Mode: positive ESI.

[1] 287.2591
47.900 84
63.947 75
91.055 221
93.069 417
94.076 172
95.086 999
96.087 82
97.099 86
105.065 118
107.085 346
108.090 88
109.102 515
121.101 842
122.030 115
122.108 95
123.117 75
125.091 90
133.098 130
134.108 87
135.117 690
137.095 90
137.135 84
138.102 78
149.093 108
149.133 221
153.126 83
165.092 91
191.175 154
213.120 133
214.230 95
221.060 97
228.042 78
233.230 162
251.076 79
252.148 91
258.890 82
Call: Fragment formulas: 135.117 C10H15+, 121.101 C9H13+, 95.086 C7H11+. Best ion formula, uncertain: C17H35O3+. Confidence 0.57. Eluted at 548 s.

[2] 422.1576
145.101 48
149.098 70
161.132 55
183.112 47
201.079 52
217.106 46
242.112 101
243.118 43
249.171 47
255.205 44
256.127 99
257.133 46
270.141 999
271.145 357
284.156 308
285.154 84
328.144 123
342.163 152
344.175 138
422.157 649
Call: Assigned ions: 344.175 C19H23FN3O2+, 284.156 C17H19FN3+. Tentatively CC(C)c1nc(N(C)S(C)(=O)=O)nc(-c2ccc(F)cc2)c1C=CC1OCCO1 or a related isomer (C20H24FN3O4S, [M+H]+). Confidence 0.52. Eluted at 511 s.

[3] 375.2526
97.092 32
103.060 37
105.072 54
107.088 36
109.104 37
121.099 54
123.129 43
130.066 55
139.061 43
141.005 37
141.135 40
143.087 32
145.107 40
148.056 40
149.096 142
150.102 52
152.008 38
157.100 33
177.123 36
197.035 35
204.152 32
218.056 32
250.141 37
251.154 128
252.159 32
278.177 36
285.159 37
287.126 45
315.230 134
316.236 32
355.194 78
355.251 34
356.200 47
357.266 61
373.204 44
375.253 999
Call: Losses from the precursor: C2H4O2 to 315.230. Best ion formula, uncertain: C23H35O4+. A better scan would help confirm this. Eluted at 532 s.

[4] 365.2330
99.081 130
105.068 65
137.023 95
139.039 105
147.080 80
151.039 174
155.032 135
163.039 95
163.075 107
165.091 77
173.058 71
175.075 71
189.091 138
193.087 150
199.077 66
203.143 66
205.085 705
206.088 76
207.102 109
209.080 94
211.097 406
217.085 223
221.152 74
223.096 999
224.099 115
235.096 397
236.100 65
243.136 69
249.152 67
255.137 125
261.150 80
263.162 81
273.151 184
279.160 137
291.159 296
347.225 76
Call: Peaks explained: 291.159 C17H23O4+, 235.096 C13H15O4+, 223.096 C12H15O4+, 211.097 C11H15O4+, 205.085 C12H13O3+, 151.039 C8H7O3+. Ion C21H33O5+, likely [M+H]+ of C21H32O5; structure open. Confidence 0.86. Eluted at 556 s.
Structure candidates for C21H32O5 [M+H]+, most likely first: CC(C)=CCC1=C(O)C(O)(CCC(C)C)C(=O)C(C(=O)CC(C)C)=C1O: 0.28 | CC(C)=CCC(O)C1(O)C(O)=C(C(=O)CC(C)C)C(=O)C1CC=C(C)C: 0.18 | CCC(C)C(=O)C1C(=O)C(CC=C(C)C)C(O)C(O)(CC=C(C)C)C1=O: 0.04 | not listed: 0.50

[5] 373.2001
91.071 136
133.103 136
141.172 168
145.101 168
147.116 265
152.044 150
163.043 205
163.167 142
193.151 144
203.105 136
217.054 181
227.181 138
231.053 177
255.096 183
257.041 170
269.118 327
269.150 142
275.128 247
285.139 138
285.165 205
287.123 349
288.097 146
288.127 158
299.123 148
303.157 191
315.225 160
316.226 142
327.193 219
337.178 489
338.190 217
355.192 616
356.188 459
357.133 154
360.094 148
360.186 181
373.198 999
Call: Losses from the precursor: 2 H2O to 337.178, CH2O2 to 327.193. Composition C20H30NaO5+; not identified further. This ion alone may not settle the call. Eluted at 540 s.

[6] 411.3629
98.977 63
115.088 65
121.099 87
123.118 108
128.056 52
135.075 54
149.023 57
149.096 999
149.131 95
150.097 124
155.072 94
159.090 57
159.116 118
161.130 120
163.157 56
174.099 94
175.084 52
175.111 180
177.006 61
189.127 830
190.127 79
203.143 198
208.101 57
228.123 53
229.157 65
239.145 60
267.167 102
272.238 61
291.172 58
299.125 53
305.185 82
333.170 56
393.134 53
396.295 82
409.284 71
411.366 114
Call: Best ion formula, uncertain: C29H47O+. A better scan would help confirm this. Confidence 0.75. Eluted at 545 s.
Structure candidates for C29H46O [M+H]+, most likely first: Stigmasta-4,6-dien-3-one, CCC(CCC(C)C1CCC2C3C=CC4=CC(=O)CCC4(C)C3CCC12C)C(C)C: 0.10 | CC(C)=CCCC(C)CCCC(C)=CCCC1(C)CCc2cc(C)c(C)c(C)c2O1: 0.09 | not listed: 0.81

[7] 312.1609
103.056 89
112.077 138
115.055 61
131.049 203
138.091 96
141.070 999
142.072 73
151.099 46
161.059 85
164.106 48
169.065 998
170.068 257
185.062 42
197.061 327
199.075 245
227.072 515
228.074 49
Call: Fragments: 227.072 C14H11O3+, 199.075 C13H11O2+, 197.061 C13H9O2+, 169.065 C12H9O+, 141.070 C11H9+, 131.049 C9H7O+. Likely Piperettine, O=C(C=CC=CC=Cc1ccc2c(c1)OCO2)N1CCCCC1 (C19H21NO3, [M+H]+). Confidence 0.71. Eluted at 512 s.
Structure candidates for C19H21NO3 [M+H]+, most likely first: Piperettine, O=C(C=CC=CC=Cc1ccc2c(c1)OCO2)N1CCCCC1: 0.71 | not listed: 0.29

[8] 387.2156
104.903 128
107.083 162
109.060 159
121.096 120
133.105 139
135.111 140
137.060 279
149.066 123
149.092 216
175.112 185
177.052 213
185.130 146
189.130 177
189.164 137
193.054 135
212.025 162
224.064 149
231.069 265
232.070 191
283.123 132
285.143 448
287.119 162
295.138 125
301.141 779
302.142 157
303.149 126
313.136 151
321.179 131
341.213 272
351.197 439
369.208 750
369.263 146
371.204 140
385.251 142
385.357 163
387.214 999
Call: Composition C21H32NaO5+; not identified further. This ion alone may not settle the call. Eluted at 557 s.

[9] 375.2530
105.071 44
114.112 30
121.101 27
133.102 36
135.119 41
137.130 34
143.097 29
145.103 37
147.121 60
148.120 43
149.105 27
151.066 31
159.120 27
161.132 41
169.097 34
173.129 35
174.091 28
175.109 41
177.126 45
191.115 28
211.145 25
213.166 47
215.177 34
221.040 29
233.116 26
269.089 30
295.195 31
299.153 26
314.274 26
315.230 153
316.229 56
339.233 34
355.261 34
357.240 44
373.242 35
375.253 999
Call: Losses from the precursor: H2O to 357.240, 2 H2O to 339.233, C2H4O2 to 315.230. Best ion formula, uncertain: C23H35O4+. A better scan would help confirm this. Eluted at 522 s.

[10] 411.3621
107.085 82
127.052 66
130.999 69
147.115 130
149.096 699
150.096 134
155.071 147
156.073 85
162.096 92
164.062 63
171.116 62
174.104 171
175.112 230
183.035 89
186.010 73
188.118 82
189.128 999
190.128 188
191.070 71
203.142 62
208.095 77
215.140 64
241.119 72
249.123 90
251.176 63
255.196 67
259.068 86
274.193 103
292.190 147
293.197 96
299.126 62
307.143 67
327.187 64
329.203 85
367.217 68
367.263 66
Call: Best ion formula, uncertain: C29H47O+. A better scan would help confirm this. Confidence 0.75. Eluted at 550 s.
Structure candidates for C29H46O [M+H]+, most likely first: Stigmasta-4,6-dien-3-one, CCC(CCC(C)C1CCC2C3C=CC4=CC(=O)CCC4(C)C3CCC12C)C(C)C: 0.10 | CC(C)=CCCC(C)CCCC(C)=CCCC1(C)CCc2cc(C)c(C)c(C)c2O1: 0.09 | not listed: 0.81

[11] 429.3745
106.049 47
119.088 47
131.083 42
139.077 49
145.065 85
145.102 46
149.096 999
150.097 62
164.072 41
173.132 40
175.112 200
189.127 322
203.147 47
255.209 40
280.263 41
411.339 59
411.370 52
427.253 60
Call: Main product ions: 189.127 C13H17O+, 175.112 C12H15O+, 149.096 C10H13O+, 145.102 C11H13+, 145.065 C10H9O+, 139.077 C8H11O2+. Best ion formula, uncertain: C29H49O2+. Confidence 0.79. Eluted at 554 s.

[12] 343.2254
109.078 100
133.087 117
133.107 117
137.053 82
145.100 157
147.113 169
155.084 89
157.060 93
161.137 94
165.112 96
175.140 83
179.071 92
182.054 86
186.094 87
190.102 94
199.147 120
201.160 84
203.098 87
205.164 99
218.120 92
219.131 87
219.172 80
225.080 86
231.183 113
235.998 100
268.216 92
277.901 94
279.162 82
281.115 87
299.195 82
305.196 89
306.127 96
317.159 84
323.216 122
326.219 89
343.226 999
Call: Best ion formula, uncertain: C20H32NaO3+. This ion alone may not settle the call. Eluted at 558 s.

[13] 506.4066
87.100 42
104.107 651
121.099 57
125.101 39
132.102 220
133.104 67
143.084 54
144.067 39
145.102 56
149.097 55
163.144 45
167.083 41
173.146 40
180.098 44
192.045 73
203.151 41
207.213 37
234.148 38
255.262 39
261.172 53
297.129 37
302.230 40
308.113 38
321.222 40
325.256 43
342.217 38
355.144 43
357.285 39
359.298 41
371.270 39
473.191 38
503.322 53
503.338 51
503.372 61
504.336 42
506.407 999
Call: Fragments with one fitting formula: 145.102 C11H13+, 104.107 C5H14NO+. Often a marker: 104.107 (choline); isomers are possible. Formula candidates: C27H56NO7+, score 0.27. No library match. Eluted at 554 s.

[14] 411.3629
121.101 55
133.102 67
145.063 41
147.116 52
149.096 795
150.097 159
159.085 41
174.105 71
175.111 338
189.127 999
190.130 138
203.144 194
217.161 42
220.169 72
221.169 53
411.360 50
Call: Assigned ions: 203.144 C14H19O+, 189.127 C13H17O+, 175.111 C12H15O+, 149.096 C10H13O+, 133.102 C10H13+, 121.101 C9H13+. Tentatively CC(C)=CCCC(C)CCCC(C)=CCCC1(C)CCc2cc(C)c(C)c(C)c2O1 or a related isomer (C29H46O, [M+H]+). Class: Prenol lipids. Confidence 0.50. Eluted at 553 s.
Structure candidates, most likely first: CC(C)=CCCC(C)CCCC(C)=CCCC1(C)CCc2cc(C)c(C)c(C)c2O1 as [M+H]+: 0.09 | CC(C)=CCCC(C)CCCC(C)CCCC1(C)CCc2c(C)c(O)c(C)c(C)c2O1 as [M+H-H2O]+: 0.06 | CC(C)=CCCC(C)CCCC(C)=CCCC1(C)CCc2c(C)cc(C)c(C)c2O1 as [M+H]+ (in silico): 0.03 | not listed: 0.82

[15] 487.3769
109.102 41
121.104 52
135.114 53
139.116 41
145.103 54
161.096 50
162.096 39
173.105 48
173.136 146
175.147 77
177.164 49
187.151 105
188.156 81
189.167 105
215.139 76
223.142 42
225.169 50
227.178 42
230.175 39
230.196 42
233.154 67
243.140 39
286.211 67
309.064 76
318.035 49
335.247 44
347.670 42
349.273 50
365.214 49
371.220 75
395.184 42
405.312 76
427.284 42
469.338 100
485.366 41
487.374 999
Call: Fragments with one fitting formula: 109.102 C8H13+. No formula scored well. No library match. Eluted at 545 s.

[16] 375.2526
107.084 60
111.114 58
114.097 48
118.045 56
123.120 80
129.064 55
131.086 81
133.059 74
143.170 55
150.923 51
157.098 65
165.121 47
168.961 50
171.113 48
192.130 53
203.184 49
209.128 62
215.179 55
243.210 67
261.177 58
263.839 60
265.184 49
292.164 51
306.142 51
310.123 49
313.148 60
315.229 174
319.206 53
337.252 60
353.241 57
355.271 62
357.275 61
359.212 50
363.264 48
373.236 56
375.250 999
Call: Losses from the precursor: C2H4O2 to 315.229, C5H8O4 to 243.210. Best ion formula, uncertain: C23H35O4+. A better scan would help confirm this. Eluted at 524 s.

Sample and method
The study covers: Homo sapiens, Rattus norvegicus
Acquired on: maXis
Preparation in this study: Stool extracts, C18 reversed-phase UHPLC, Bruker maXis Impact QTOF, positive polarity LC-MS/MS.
This injection: method: C18 RP-UHPLC, positive mode, Bruker maXis Impact; material: stool
Title: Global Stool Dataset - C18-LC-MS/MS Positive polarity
